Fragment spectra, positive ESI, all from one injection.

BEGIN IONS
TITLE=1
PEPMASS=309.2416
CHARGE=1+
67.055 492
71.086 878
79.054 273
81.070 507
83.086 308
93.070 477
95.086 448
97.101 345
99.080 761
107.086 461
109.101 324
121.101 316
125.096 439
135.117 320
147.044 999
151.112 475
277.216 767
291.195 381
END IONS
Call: Composition C19H33O3+; not identified further. Retention time: 4.5 min.
Annotated peaks: 67.055 = C5H7+; 71.086 = C5H11+; 79.054 = C6H7+; 81.070 = C6H9+; 83.086 = C6H11+; 93.070 = C7H9+; 95.086 = C7H11+; 97.101 = C7H13+; 99.080 = C6H11O+; 107.086 = C8H11+; 109.101 = C8H13+; 121.101 = C9H13+; 125.096 = C8H13O+; 135.117 = C10H15+; 151.112 = C10H15O+; 277.216 = C18H29O2+

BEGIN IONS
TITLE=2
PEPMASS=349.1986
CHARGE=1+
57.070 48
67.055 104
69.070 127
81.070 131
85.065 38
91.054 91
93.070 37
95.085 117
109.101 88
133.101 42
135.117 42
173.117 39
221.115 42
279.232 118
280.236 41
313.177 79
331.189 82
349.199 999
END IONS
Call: C18H30NaO5+; most likely C18H30O5 as [M+Na]+. No structure assigned. A better scan would help confirm this. Retention time: 4.5 min.
Annotated peaks: 57.070 = C4H9+; 67.055 = C5H7+; 69.070 = C5H9+; 81.070 = C6H9+; 85.065 = C5H9O+; 91.054 = C7H7+; 93.070 = C7H9+; 95.085 = C7H11+; 109.101 = C8H13+; 133.101 = C10H13+; 135.117 = C10H15+; 173.117 = C9H17O3+; 221.115 = C11H18NaO3+; 331.189 = C18H28NaO4+; 349.199 = C18H30NaO5+ precursor

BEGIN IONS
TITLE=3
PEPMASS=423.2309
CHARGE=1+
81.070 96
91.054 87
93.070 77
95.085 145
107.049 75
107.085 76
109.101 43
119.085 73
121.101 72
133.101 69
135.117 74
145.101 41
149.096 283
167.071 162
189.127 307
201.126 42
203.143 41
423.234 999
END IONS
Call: Formula candidates: C23H36O5P+, score 0.10; C22H35N2O4S+, score 0.09. Low-mass fragments fit 145.101 C11H13+, 135.117 C10H15+, 133.101 C10H13+, 121.101 C9H13+, 119.085 C9H11+, 109.101 C8H13+, 107.085 C8H11+, 95.085 C7H11+, 93.070 C7H9+, 91.054 C7H7+, 81.070 C6H9+. Retention time: 4.5 min.

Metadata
Organism or sample type: Mus musculus
Instrument: Q Exactive
Sample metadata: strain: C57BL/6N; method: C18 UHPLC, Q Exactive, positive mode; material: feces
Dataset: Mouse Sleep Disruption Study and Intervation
Tags: Sleep Disruption
